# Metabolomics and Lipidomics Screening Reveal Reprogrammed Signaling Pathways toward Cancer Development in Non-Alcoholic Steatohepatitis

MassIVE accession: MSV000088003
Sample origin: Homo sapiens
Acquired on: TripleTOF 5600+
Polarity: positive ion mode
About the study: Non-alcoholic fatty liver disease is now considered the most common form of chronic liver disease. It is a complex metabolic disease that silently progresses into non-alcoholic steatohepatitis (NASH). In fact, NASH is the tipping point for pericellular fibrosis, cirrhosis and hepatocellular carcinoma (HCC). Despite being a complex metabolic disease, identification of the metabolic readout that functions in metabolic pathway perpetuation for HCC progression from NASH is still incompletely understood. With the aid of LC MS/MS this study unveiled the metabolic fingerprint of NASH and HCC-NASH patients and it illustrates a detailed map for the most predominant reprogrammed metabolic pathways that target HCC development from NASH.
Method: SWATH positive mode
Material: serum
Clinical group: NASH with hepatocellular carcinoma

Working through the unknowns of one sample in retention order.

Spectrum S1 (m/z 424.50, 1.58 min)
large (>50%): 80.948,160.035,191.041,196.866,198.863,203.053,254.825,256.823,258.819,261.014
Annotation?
Reads as siloxane background ion. A better scan would help confirm this. Estimated probability 0.93.

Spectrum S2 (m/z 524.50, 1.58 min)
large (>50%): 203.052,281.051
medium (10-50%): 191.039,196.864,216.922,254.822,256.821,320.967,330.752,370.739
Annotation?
Reads as siloxane background ion. A better scan would help confirm this. Estimated probability 0.93.

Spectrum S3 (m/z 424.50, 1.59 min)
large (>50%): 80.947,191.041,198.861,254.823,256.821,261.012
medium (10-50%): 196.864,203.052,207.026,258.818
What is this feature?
Reads as siloxane background ion. A better scan would help confirm this. Estimated probability 0.93.
